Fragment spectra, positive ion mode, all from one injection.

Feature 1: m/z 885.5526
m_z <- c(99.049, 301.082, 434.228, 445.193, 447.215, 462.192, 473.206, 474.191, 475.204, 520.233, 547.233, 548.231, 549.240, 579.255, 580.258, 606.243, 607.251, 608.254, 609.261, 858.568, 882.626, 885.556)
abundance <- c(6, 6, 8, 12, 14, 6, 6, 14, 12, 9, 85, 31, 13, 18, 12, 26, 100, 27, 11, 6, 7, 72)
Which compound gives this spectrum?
C55H73N4O6+; most likely C55H72N4O6 as [M+H]+. No structure assigned. Elutes at 481 s.

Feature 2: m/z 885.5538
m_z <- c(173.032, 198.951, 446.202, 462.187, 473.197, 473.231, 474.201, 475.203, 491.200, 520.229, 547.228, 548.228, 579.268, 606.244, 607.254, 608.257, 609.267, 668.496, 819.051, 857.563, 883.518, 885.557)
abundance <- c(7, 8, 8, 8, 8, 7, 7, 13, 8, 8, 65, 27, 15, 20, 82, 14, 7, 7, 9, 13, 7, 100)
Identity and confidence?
Tentative composition C55H73N4O6+. Elutes at 481 s.

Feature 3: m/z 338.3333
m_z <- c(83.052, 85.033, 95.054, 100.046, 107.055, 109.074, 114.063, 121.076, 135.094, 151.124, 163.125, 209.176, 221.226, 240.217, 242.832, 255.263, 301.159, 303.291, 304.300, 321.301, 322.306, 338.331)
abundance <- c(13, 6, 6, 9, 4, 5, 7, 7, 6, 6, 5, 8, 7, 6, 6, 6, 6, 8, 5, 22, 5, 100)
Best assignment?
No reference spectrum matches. No confident formula. Fragments with one fitting formula: 121.076 C7H9N2+. Elutes at 486 s.

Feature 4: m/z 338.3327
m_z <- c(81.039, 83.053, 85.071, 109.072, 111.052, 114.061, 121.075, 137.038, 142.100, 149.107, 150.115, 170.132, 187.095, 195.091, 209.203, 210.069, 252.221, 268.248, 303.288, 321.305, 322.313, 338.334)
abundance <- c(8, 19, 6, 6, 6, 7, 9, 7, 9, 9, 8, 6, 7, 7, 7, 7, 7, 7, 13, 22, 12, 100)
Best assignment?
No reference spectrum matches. No confident formula. Neutral losses: NH3 to 321.305. Elutes at 487 s.

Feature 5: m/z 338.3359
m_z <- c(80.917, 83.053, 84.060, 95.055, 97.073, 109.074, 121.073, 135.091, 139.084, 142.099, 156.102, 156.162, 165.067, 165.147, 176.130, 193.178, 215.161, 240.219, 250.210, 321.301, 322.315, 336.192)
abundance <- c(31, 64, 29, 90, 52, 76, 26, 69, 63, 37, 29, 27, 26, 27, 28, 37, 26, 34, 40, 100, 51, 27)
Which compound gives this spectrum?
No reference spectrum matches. No confident formula. Fragments with one fitting formula: 135.091 C8H11N2+. Elutes at 489 s.

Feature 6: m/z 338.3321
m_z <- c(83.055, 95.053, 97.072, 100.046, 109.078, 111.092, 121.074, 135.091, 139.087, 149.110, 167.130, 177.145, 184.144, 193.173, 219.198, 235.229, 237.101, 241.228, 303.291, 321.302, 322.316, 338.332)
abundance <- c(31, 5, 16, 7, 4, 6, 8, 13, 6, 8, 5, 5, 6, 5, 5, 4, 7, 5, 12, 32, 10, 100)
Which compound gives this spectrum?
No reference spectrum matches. No confident formula. Fragments with one fitting formula: 135.091 C8H11N2+, 111.092 C6H11N2+. Elutes at 492 s.

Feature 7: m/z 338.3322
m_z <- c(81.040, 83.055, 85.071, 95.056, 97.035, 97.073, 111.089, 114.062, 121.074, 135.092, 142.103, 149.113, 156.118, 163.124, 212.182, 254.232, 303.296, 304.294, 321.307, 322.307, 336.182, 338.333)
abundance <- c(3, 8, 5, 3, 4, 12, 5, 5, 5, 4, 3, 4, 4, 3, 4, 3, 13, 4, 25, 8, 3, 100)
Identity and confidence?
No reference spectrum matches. No confident formula. Fragments with one fitting formula: 135.092 C8H11N2+. Elutes at 493 s.

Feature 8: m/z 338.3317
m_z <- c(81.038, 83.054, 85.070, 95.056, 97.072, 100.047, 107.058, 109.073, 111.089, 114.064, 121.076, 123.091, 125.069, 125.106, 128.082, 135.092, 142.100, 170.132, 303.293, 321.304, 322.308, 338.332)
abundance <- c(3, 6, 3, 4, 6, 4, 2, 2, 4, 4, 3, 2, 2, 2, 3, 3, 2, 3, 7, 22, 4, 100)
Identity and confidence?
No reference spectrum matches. No confident formula. Neutral losses: NH3 to 321.304, H2O + NH3 to 303.293. Fragments with one fitting formula: 128.082 C5H10N3O+, 123.091 C7H11N2+, 121.076 C7H9N2+. Elutes at 494 s.

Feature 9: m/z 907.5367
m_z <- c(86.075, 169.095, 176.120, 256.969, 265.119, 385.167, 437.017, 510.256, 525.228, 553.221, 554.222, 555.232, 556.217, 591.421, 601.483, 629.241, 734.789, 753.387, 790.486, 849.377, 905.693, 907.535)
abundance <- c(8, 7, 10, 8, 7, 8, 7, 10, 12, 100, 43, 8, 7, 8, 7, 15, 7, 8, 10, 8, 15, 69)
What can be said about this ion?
C55H72N4NaO6+; most likely C55H72N4O6 as [M+Na]+. No structure assigned. Likely class: Tetrapyrroles and derivatives. This ion alone may not settle the call. (p = 0.83). Elutes at 503 s.
Peak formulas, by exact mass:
169.095: C6H14N2NaO2+
176.120: C12H16O+•
790.486: C54H64NO4+
907.535: C55H72N4NaO6+ (precursor)

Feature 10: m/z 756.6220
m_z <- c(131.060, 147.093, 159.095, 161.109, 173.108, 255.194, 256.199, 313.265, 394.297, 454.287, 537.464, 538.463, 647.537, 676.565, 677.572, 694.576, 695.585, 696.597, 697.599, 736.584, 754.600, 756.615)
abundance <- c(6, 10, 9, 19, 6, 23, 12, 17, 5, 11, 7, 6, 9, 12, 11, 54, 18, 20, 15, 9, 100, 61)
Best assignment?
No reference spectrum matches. No confident formula. Neutral losses: C2H4O2 to 696.597. Fragments with one fitting formula: 131.060 C8H7N2+. Elutes at 504 s.

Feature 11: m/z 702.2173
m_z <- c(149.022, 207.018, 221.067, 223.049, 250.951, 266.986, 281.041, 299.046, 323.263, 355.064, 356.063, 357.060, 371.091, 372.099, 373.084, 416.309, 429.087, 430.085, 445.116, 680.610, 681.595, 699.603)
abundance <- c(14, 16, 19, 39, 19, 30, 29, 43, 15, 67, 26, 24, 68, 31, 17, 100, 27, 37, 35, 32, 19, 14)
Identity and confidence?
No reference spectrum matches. Ranked ion formulas (unconfirmed): C35H40BrF3N3O4+, score 0.84. Top candidate: [M+H]+ of C35H39BrF3N3O4. Elutes at 506 s.

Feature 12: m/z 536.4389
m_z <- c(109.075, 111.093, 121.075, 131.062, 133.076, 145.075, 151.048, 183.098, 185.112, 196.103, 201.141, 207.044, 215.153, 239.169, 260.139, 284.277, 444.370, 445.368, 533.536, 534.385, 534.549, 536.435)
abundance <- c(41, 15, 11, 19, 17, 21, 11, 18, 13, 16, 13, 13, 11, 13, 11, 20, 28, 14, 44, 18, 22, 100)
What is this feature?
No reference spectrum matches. No confident formula. Fragments with one fitting formula: 145.075 C9H9N2+, 133.076 C8H9N2+. Elutes at 508 s.

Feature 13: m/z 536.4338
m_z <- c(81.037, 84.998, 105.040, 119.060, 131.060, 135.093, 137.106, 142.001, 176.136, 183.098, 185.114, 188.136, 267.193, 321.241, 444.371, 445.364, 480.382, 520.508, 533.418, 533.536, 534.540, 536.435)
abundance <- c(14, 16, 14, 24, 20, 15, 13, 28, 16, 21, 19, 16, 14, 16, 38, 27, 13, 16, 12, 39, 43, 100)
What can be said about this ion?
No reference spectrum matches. No confident formula. Fragments with one fitting formula: 131.060 C8H7N2+, 119.060 C7H7N2+. Elutes at 509 s.

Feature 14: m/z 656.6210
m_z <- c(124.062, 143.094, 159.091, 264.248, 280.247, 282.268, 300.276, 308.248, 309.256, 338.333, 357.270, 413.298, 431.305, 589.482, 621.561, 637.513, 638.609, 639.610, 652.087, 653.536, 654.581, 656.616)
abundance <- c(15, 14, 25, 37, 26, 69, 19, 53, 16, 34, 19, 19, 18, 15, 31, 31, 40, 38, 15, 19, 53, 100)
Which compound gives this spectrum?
Tentative composition C40H82NO5+. Much of the strong signal is not assigned to this ion. Elutes at 510 s.

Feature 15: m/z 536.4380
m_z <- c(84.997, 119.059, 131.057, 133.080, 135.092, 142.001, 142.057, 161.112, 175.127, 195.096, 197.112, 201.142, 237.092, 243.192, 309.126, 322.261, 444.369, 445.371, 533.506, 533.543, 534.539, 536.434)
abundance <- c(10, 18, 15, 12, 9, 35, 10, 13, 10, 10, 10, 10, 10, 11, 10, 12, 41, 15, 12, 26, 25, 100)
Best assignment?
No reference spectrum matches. No confident formula. Fragments with one fitting formula: 135.092 C8H11N2+. Elutes at 511 s.

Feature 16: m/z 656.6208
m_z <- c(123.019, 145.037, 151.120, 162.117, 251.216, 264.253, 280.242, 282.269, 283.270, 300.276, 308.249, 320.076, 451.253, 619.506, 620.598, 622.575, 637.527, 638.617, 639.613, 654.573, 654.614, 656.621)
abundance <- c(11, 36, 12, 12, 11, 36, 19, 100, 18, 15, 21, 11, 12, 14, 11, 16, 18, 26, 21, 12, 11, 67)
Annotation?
Tentative composition C40H82NO5+. Elutes at 511 s.

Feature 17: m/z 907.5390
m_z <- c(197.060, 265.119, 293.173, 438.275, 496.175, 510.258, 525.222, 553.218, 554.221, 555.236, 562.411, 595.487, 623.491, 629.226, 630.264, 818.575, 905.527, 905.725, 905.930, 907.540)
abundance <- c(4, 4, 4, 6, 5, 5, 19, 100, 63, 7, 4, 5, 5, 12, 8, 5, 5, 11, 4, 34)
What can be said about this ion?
Tentative composition C55H72N4NaO6+. This ion alone may not settle the call. (p = 0.66). Elutes at 511 s.
Peak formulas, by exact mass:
197.060: C13H9O2+
525.222: C29H32N3NaO5+•
554.221: C36H30N2O4+•
555.236: C33H32N4NaO3+
907.540: C55H72N4NaO6+ (precursor)

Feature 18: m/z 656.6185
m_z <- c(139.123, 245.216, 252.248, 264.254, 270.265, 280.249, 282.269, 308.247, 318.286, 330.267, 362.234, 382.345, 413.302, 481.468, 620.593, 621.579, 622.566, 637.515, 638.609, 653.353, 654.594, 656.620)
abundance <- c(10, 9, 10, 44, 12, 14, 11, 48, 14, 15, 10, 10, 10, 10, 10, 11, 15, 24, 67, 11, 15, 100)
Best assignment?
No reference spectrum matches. No confident formula. Neutral losses: H2O + NH3 to 621.579, 2 H2O to 620.593. Fragments with one fitting formula: 139.123 C8H15N2+. Elutes at 513 s.

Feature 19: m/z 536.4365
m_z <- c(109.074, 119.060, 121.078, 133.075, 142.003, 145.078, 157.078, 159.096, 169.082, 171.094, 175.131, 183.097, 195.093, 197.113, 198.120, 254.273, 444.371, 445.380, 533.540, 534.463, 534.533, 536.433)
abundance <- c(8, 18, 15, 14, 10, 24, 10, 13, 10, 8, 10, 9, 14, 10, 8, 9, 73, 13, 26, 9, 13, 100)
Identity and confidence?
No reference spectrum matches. No confident formula. Fragments with one fitting formula: 133.075 C8H9N2+, 119.060 C7H7N2+. Elutes at 515 s.

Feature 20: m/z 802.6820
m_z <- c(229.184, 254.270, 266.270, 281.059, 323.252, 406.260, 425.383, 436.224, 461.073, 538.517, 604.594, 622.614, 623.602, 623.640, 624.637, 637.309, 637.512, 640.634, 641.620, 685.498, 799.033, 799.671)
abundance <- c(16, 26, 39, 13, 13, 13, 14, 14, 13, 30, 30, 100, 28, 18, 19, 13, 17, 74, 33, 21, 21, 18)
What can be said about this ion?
A weak lead: HexCer 40:0;O3, C46H91NO9, [M+H]+. Elutes at 517 s.

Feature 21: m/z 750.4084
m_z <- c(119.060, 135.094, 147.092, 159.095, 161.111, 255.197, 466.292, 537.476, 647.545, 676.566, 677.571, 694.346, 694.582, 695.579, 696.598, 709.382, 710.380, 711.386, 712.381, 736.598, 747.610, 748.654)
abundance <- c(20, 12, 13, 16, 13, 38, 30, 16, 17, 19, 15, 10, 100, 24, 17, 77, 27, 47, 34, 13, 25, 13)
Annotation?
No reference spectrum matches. No confident formula. Fragments with one fitting formula: 147.092 C9H11N2+, 119.060 C7H7N2+. Elutes at 523 s.

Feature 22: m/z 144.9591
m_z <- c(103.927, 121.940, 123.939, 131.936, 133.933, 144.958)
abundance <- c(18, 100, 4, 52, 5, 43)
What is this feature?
Likely inorganic or metal-containing ion. (p = 0.80). Elutes at 525 s.

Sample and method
MS platform: maXis
Run type: blank
Dataset: 20200205 FecalKit LCMS Evaluation
Tags: fecal, swabs
Repository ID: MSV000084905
